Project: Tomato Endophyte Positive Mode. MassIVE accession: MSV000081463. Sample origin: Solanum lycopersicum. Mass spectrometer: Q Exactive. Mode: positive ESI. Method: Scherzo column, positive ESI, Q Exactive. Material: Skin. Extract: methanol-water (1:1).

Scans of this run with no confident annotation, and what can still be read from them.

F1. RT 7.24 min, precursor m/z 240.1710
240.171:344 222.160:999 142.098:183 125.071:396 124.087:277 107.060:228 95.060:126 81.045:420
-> [M+H]+ of C12H21N3O2, probably CCCCCC(=O)NC(CO)Cc1cnc[nH]1. Class: Fatty Acyls.
Peak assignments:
- 240.171 C12H22N3O2+ precursor
- 222.160 C12H20N3O+ (H2O lost)
- 142.098 C6H12N3O+ (piece *NC(CO)Cc1cnc[nH]1)
- 125.071 C6H9N2O+ (piece *C(CO)Cc1cnc[nH]1)
- 124.087 C6H10N3+ (C6H12O2 lost)
- 107.060 C6H7N2+ (C6H15NO2 lost)
- 95.060 C5H7N2+ (C7H15NO2 lost)
- 81.045 C4H5N2+ (piece *Cc1cnc[nH]1)
Ranked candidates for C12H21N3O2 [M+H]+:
- CCCCCC(=O)NC(CO)Cc1cnc[nH]1, p=0.73
- not listed, p=0.27

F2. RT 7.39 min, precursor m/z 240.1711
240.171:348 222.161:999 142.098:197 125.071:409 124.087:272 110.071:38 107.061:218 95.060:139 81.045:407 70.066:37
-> [M+H]+ of C12H21N3O2, probably CCCCCC(=O)NC(CO)Cc1cnc[nH]1. Class: Fatty Acyls.
Peak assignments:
- 240.171 C12H22N3O2+ precursor
- 222.161 C12H20N3O+ (H2O lost)
- 142.098 C6H12N3O+ (piece *NC(CO)Cc1cnc[nH]1)
- 125.071 C6H9N2O+ (piece *C(CO)Cc1cnc[nH]1)
- 124.087 C6H10N3+ (C6H12O2 lost)
- 107.061 C6H7N2+ (C6H15NO2 lost)
- 95.060 C5H7N2+ (C7H15NO2 lost)
- 81.045 C4H5N2+ (piece *Cc1cnc[nH]1)
Ranked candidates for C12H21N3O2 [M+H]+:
- CCCCCC(=O)NC(CO)Cc1cnc[nH]1, p=0.73
- not listed, p=0.27

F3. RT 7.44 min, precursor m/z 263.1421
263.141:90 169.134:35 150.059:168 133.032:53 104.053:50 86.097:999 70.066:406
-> Likely formula C11H22N2O3S ([M+H]+, ion C11H23N2O3S+). Class: Carboxylic acids and derivatives.
Peak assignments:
- 263.141 C11H23N2O3S+ precursor
- 150.059 C5H12NO2S+ (C6H11NO lost)
- 133.032 C5H9O2S+ (C6H14N2O lost)
- 104.053 C4H10NS+ (C7H13NO3 lost)
- 86.097 C5H12N+ (C6H11NO3S lost)
- 70.066 C4H8N+ (C7H15NO3S lost)
Ranked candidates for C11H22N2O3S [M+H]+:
- Leu-met, CSCCC(NC(=O)C(N)CC(C)C)C(=O)O, p=0.17
- H-Ile-Met-OH, CCC(C)C(N)C(=O)NC(CCSC)C(=O)O, p=0.07
- not listed, p=0.76

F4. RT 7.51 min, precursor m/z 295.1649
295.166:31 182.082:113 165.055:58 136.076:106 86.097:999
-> Tentatively H-Leu-Tyr-OH, CC(C)CC(N)C(=O)NC(Cc1ccc(O)cc1)C(=O)O or a related isomer (C15H22N2O4, [M+H]+). Class: Carboxylic acids and derivatives.
Peak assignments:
- 295.166 C15H23N2O4+ precursor
- 182.082 C9H12NO3+ (C6H11NO lost)
- 165.055 C9H9O3+ (C6H14N2O lost)
- 136.076 C8H10NO+ (C7H13NO3 lost)
- 86.097 C5H12N+
Ranked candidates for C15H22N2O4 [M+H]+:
- H-Leu-Tyr-OH, CC(C)CC(N)C(=O)NC(Cc1ccc(O)cc1)C(=O)O, p=0.65
- Ile-Tyr, CCC(C)C(N)C(=O)NC(Cc1ccc(O)cc1)C(=O)O, p=0.11
- not listed, p=0.24

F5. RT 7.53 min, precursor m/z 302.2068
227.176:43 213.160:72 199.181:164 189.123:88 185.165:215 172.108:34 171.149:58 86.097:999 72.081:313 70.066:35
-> Tentatively Ile-Val-Ala, CCC(C)C(N)C(=O)NC(C(=O)NC(C)C(=O)O)C(C)C or a related isomer (C14H27N3O4, [M+H]+).
Peak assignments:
- 227.176 C12H23N2O2+ (C2H5NO2 lost)
- 213.160 C11H21N2O2+ (C3H7NO2 lost)
- 199.181 C11H23N2O+ (C3H5NO3 lost)
- 189.123 C8H17N2O3+ (C6H11NO lost)
- 185.165 C10H21N2O+ (C4H7NO3 lost)
- 171.149 C9H19N2O+ (C5H9NO3 lost)
- 86.097 C5H12N+
- 72.081 C4H10N+
Ranked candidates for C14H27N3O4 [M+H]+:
- Ile-Val-Ala, CCC(C)C(N)C(=O)NC(C(=O)NC(C)C(=O)O)C(C)C, p=0.14
- Val-Ile-Ala, CCC(C)C(NC(=O)C(N)C(C)C)C(=O)NC(C)C(=O)O, p=0.04
- Leu-Val-Ala, CC(C)CC(N)C(=O)NC(C(=O)NC(C)C(=O)O)C(C)C, p=0.03
- not listed, p=0.79

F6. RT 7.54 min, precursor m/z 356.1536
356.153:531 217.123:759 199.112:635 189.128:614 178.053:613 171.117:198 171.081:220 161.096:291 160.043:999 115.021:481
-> Likely formula C17H25NO5S ([M+H]+, ion C17H26NO5S+). A better scan would help confirm this.
Peak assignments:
- 356.153 C17H26NO5S+ precursor
- 217.123 C14H17O2+ (C3H9NO3S lost)
- 199.112 C14H15O+ (C3H11NO4S lost)
- 189.128 C13H17O+ (C4H9NO4S lost)
- 178.053 C6H12NO3S+ (C11H14O2 lost)
- 171.117 C13H15+ (C4H11NO5S lost)
- 171.081 C12H11O+ (C5H15NO4S lost)
- 161.096 C11H13O+ (C6H13NO4S lost)
- 160.043 C6H10NO2S+ (C11H16O3 lost)
- 115.021 C5H7OS+

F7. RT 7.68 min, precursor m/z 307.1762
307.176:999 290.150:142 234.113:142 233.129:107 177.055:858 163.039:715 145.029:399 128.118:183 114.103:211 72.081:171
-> [M+H]+ of C15H22N4O3; probably Feruloyl agmatine, COc1cc(C=CC(=O)NCCCCNC(=N)N)ccc1O or a near isomer.
Peak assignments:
- 307.176 C15H23N4O3+ precursor
- 290.150 C15H20N3O3+ (NH3 lost)
- 234.113 C13H16NO3+ (C2H7N3 lost)
- 233.129 C13H17N2O2+ (C2H6N2O lost)
- 177.055 C10H9O3+ (C5H14N4 lost)
- 163.039 C9H7O3+ (C6H16N4 lost)
- 145.029 C9H5O2+ (C6H18N4O lost)
- 128.118 C6H14N3+ (C9H9NO3 lost)
- 114.103 C5H12N3+ (C10H11NO3 lost)
- 72.081 C4H10N+
Ranked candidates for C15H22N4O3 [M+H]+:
- Feruloyl agmatine, COc1cc(C=CC(=O)NCCCCNC(=N)N)ccc1O, p=0.27
- not listed, p=0.73

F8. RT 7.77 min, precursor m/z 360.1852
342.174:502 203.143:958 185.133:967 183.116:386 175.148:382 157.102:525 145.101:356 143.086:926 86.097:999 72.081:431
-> Tentative composition C17H30NO5S+.
Peak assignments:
- 342.174 C17H28NO4S+ (H2O lost)
- 203.143 C14H19O+ (C3H11NO4S lost)
- 185.133 C14H17+ (C3H13NO5S lost)
- 175.148 C13H19+ (C4H11NO5S lost)
- 157.102 C12H13+
- 145.101 C11H13+
- 143.086 C11H11+
- 86.097 C5H12N+
- 72.081 C4H10N+

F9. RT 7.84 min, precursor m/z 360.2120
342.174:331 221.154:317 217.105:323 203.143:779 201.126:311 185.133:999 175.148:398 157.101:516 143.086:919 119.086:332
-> Tentative composition C16H30N3O6+. A better scan would help confirm this.
Peak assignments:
- 221.154 C14H21O2+ (C2H9N3O4 lost)
- 203.143 C14H19O+ (C2H11N3O5 lost)
- 185.133 C14H17+ (C2H13N3O6 lost)
- 175.148 C13H19+ (C3H11N3O6 lost)
- 157.101 C12H13+
- 143.086 C11H11+
- 119.086 C9H11+

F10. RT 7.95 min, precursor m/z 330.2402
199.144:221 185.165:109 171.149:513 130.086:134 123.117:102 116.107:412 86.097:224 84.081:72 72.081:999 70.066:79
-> Likely formula C16H31N3O4 ([M+H]+, ion C16H32N3O4+). A better scan would help confirm this.
Peak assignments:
- 199.144 C10H19N2O2+ (C6H13NO2 lost)
- 185.165 C10H21N2O+ (C6H11NO3 lost)
- 171.149 C9H19N2O+ (C7H13NO3 lost)
- 130.086 C6H12NO2+
- 123.117 C9H15+
- 116.107 C6H14NO+
- 86.097 C5H12N+
- 84.081 C5H10N+
- 72.081 C4H10N+
- 70.066 C4H8N+
Ranked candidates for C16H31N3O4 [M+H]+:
- Val-Val-Leu, CC(C)CC(NC(=O)C(NC(=O)C(N)C(C)C)C(C)C)C(=O)O, p=0.21
- Val-Val-Ile, CCC(C)C(NC(=O)C(NC(=O)C(N)C(C)C)C(C)C)C(=O)O, p=0.13
- not listed, p=0.66

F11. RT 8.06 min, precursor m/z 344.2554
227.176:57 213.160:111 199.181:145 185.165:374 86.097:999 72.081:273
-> Tentatively Val-Leu-Ile, CCC(C)C(NC(=O)C(CC(C)C)NC(=O)C(N)C(C)C)C(=O)O or a related isomer (C17H33N3O4, [M+H]+). Class: Polypeptides.
Peak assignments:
- 227.176 C12H23N2O2+ (C5H11NO2 lost)
- 213.160 C11H21N2O2+ (C6H13NO2 lost)
- 199.181 C11H23N2O+ (C6H11NO3 lost)
- 185.165 C10H21N2O+ (C7H13NO3 lost)
- 86.097 C5H12N+
- 72.081 C4H10N+

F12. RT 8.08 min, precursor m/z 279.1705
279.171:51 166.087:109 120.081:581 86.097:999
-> Tentatively H-Leu-Phe-OH, CC(C)CC(N)C(=O)NC(Cc1ccccc1)C(=O)O or a related isomer (C15H22N2O3, [M+H]+). Class: Carboxylic acids and derivatives.
Peak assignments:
- 279.171 C15H23N2O3+ precursor
- 166.087 C9H12NO2+ (C6H11NO lost)
- 120.081 C8H10N+ (C7H13NO3 lost)
- 86.097 C5H12N+ (C10H11NO3 lost)
Ranked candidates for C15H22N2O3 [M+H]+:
- H-Leu-Phe-OH, CC(C)CC(N)C(=O)NC(Cc1ccccc1)C(=O)O, p=0.53
- H-Ile-Phe, CCC(C)C(N)C(=O)NC(Cc1ccccc1)C(=O)O, p=0.06
- not listed, p=0.41

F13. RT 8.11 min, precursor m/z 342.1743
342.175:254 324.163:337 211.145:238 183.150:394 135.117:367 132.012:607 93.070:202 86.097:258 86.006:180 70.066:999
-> Mass differences fit H2O to 324.163. Low-mass fragments fit 135.117 C10H15+, 93.070 C7H9+, 86.097 C5H12N+, 70.066 C4H8N+. Often a marker: 86.097 (leucine or isoleucine immonium), 70.066 (proline immonium); isomers are possible.

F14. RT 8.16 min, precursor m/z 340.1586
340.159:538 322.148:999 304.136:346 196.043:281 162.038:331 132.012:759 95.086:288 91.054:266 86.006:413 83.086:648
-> Tentative composition C17H26NO4S+.
Peak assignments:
- 340.159 C17H26NO4S+ precursor
- 322.148 C17H24NO3S+ (H2O lost)
- 304.136 C17H22NO2S+ (2 H2O lost)
- 196.043 C9H10NO2S+ (C8H16O2 lost)
- 162.038 C9H8NS+ (C8H18O4 lost)
- 132.012 C4H6NO2S+
- 95.086 C7H11+
- 91.054 C7H7+
- 86.006 C3H4NS+
- 83.086 C6H11+

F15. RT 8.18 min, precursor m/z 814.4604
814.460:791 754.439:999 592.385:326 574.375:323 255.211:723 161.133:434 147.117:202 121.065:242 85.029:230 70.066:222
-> Likely formula C41H67NO15 ([M+H]+, ion C41H68NO15+). Class: Steroids and steroid derivatives.
Peak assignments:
- 814.460 C41H68NO15+ precursor
- 754.439 C39H64NO13+ (C2H4O2 lost)
- 592.385 C33H54NO8+
- 574.375 C33H52NO7+
- 255.211 C19H27+
- 161.133 C12H17+
- 147.117 C11H15+
- 121.065 C8H9O+
- 85.029 C4H5O2+
- 70.066 C4H8N+
